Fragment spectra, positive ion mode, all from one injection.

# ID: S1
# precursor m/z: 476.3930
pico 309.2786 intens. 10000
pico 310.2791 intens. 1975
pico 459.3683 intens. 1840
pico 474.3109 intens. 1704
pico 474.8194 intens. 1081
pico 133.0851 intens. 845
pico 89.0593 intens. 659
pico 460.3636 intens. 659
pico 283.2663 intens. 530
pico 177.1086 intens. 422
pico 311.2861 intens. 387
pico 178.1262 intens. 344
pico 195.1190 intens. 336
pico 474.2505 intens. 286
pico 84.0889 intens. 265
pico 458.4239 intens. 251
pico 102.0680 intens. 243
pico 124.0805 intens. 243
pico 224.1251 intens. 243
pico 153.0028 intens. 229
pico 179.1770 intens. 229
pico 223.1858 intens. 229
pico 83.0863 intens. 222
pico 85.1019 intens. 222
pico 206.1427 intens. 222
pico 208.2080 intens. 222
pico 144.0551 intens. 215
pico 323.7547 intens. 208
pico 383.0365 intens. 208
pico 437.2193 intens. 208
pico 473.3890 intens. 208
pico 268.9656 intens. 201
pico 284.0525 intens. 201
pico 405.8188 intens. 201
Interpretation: Ion formula C26H54NO6+; adduct and structure open. Some main peaks are unassigned, so the spectrum may be mixed. Elutes at 472 s.

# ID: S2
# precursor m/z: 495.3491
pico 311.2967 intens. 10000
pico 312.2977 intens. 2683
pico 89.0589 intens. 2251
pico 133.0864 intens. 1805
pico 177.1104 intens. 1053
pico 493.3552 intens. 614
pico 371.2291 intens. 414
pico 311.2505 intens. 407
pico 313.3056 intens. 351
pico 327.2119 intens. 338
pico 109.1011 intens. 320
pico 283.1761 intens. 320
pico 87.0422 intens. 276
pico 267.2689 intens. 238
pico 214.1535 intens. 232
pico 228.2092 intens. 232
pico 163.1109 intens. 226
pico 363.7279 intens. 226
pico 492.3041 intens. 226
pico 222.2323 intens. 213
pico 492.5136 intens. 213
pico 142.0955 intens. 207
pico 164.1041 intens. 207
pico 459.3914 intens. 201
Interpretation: Ion formula probably C32H47O4+. A better scan would help confirm this. Elutes at 484 s.

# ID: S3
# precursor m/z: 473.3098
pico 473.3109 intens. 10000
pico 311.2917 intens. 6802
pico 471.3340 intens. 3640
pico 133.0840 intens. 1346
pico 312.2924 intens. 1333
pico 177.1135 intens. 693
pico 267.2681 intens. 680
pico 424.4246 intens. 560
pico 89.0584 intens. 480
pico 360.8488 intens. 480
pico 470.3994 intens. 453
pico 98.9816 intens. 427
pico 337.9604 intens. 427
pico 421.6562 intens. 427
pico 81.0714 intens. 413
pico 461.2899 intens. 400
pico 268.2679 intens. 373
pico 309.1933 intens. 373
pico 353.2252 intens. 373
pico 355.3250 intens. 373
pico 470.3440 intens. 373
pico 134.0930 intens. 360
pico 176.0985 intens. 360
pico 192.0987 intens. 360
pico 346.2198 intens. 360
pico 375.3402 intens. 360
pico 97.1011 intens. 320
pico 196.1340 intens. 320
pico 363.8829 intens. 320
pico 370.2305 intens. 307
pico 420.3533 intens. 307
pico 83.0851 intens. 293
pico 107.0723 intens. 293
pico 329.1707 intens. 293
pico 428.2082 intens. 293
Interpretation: Ion formula probably C25H45O8+. A better scan would help confirm this. Elutes at 487 s.

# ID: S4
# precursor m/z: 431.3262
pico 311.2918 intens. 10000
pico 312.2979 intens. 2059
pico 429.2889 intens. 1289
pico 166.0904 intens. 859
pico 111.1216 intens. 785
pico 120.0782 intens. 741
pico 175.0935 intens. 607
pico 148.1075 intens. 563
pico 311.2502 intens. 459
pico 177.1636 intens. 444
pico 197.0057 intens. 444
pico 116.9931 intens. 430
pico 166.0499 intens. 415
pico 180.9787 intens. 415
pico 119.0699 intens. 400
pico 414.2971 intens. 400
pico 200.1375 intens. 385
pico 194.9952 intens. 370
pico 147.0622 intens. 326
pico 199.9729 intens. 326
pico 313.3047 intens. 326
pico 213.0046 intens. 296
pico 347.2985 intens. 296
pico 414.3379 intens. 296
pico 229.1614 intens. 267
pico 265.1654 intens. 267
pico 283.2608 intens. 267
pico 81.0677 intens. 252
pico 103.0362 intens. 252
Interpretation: Ion formula probably C26H43N2O3+. (p = 0.58). Elutes at 492 s.
Peak assignments: 119.0699: C5H11O3+ | 166.0499: C8H8NO3+ | 177.1636: C13H21+ | 311.2918: C20H39O2+ (loss of C6H4N2O) | 414.2971: C26H40NO3+ (loss of NH3)

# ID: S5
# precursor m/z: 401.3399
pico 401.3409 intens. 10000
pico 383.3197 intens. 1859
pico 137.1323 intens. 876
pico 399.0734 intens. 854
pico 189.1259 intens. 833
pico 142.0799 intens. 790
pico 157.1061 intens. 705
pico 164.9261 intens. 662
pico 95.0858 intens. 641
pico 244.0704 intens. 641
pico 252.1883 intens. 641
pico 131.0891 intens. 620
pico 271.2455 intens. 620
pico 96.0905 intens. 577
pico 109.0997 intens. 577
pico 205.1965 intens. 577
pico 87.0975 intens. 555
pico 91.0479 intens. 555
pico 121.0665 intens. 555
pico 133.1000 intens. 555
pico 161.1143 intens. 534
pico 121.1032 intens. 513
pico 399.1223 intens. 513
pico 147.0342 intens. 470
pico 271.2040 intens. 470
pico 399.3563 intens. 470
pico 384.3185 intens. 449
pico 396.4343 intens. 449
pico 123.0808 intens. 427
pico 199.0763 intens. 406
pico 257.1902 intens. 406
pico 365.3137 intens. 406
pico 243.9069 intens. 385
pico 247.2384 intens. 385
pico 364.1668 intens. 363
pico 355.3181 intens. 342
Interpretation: Ion formula probably C27H45O2+. A better scan would help confirm this. Elutes at 495 s.

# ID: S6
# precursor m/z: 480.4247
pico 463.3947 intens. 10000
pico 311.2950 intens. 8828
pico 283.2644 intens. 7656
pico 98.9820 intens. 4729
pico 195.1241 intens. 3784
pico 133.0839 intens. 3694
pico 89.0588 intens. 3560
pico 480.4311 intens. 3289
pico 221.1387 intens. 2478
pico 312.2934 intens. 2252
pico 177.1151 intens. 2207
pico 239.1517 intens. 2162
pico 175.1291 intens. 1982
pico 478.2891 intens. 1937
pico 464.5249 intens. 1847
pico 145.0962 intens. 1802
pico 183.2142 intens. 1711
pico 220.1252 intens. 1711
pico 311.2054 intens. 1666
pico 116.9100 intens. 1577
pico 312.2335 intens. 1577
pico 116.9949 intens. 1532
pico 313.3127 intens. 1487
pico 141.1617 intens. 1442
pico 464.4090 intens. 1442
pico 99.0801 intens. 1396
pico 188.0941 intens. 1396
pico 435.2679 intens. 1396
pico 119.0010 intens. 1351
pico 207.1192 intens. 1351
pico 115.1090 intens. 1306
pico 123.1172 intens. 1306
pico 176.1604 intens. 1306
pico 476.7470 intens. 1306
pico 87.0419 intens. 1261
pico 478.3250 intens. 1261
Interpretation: Ion formula probably C26H58NO6+. Some main peaks are unassigned, so the spectrum may be mixed. Elutes at 486 s.

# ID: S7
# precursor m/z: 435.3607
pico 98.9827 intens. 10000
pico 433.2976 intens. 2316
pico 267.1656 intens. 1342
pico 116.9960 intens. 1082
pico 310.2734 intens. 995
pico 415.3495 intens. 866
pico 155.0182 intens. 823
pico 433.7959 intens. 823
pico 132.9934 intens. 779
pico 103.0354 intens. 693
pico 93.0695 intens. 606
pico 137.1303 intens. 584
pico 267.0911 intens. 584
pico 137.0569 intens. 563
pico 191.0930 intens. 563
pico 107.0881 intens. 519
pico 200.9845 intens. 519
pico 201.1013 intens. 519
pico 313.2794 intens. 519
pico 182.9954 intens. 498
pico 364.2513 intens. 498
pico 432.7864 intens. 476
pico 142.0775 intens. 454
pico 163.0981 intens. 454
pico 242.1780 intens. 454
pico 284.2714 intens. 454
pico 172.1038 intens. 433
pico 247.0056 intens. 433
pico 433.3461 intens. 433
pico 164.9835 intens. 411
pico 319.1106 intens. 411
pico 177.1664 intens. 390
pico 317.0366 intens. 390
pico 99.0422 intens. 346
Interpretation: Ion formula probably C24H52O4P+. Elutes at 479 s.

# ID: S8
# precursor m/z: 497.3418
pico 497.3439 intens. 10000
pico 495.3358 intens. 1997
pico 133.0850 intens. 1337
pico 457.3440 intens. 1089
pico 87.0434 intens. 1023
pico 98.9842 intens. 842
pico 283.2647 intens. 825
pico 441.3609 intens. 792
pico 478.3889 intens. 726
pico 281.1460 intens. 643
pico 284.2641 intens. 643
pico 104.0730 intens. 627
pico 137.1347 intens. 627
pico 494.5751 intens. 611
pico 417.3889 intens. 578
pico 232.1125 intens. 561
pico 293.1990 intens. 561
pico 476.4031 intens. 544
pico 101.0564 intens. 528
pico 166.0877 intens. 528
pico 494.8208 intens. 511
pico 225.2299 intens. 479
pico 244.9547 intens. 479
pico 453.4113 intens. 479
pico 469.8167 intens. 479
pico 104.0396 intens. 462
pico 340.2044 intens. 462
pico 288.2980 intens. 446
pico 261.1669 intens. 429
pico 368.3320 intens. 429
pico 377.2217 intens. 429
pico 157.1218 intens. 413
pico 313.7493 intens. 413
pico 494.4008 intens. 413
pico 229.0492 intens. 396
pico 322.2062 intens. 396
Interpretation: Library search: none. No formula scored well. By mass alone: 87.0434 C4H7O2+. Elutes at 479 s.

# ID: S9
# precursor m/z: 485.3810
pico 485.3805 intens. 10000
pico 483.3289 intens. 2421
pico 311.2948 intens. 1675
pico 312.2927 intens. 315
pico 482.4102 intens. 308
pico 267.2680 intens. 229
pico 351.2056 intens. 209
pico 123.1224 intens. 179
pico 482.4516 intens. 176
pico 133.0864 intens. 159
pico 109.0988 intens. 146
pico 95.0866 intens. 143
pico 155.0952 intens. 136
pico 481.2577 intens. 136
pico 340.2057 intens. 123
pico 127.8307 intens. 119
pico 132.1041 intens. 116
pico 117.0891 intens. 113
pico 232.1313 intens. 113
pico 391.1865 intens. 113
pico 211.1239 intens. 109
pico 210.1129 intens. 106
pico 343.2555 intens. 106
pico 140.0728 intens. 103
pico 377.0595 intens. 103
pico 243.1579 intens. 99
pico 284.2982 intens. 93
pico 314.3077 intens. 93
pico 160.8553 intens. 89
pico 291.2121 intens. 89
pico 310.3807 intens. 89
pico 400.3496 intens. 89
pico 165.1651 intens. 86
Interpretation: Ion formula probably C28H53O6+. A better scan would help confirm this. Elutes at 485 s.

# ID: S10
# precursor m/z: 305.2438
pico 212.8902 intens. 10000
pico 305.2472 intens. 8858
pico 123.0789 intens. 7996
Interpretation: Ion formula probably C18H34NaO2+. This ion alone may not settle the call. Elutes at 474 s.

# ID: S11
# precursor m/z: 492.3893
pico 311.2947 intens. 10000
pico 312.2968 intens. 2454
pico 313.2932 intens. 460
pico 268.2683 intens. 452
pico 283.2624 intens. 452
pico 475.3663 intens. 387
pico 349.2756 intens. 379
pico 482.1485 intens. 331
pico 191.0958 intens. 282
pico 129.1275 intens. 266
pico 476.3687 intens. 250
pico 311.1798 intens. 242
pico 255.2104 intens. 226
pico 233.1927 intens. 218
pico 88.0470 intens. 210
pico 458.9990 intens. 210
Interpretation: Ion formula probably C26H54NO7+. This ion alone may not settle the call. (p = 0.65). Elutes at 491 s.
Peak assignments: 283.2624: C18H35O2+ | 311.2947: C20H39O2+ (loss of C6H15NO5)

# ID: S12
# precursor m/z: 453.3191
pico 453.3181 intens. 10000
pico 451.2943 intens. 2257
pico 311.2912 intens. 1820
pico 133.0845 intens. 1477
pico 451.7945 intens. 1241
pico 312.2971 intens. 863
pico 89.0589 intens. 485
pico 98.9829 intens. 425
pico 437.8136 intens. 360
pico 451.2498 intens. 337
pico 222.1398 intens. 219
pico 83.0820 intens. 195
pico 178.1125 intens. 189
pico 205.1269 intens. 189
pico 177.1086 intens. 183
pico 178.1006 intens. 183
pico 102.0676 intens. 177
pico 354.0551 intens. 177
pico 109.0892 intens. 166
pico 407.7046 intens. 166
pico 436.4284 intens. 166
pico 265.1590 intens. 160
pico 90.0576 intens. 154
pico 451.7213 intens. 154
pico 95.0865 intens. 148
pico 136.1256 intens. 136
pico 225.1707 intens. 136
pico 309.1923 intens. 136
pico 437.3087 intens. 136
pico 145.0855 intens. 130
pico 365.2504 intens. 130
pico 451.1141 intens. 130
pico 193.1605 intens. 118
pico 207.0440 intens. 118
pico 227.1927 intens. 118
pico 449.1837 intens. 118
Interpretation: Ion formula probably C26H45O6+. A better scan would help confirm this. Elutes at 488 s.

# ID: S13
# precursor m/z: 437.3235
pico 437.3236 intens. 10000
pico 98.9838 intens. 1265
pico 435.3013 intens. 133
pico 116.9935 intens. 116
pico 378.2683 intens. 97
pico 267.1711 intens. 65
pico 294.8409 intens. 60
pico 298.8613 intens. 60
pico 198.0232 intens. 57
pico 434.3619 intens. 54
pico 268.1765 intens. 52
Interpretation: Ion formula probably C24H46NaO5+. This ion alone may not settle the call. (p = 0.74). Elutes at 472 s.

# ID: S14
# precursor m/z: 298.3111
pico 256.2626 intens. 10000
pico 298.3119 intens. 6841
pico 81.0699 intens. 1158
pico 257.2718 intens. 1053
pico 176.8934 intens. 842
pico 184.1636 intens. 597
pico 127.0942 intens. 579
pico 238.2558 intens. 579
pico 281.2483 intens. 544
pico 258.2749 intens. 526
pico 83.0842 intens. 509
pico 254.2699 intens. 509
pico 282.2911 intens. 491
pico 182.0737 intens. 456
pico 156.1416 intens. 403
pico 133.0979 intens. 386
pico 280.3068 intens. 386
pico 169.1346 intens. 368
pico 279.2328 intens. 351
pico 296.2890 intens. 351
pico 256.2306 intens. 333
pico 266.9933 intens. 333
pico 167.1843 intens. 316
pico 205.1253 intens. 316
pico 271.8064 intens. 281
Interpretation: Likely formula C19H39NO ([M+H]+, ion C19H40NO+). A better scan would help confirm this. (p = 0.83). Elutes at 483 s.
Possible structures for C19H39NO [M+H]+ (probability): Hexadecanoic acid propylamide, CCCCCCCCCCCCCCCC(=O)NCCC (10%) | Palmitoylisopropylamide, CCCCCCCCCCCCCCCC(=O)NC(C)C (5%) | other (85%)
Peak assignments: 81.0699: C6H9+ | 256.2626: C16H34NO+ (loss of C3H6) | 298.3119: C19H40NO+ (precursor)

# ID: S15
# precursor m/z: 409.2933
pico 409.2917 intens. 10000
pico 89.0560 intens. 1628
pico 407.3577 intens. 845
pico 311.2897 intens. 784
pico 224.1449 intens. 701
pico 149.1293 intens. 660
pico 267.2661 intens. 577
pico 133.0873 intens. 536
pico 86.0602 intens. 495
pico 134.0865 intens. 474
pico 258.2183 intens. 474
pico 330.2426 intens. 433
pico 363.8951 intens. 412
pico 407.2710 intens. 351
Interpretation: Ion formula probably C24H41O5+. A better scan would help confirm this. Elutes at 489 s.

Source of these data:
Organism or sample type: Homo sapiens
Acquired on: maXis
Study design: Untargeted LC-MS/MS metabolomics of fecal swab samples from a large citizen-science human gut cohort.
Material: feces
Extract: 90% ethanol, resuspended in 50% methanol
Data set: AmericanGut3K dataset
Keywords: Fecal
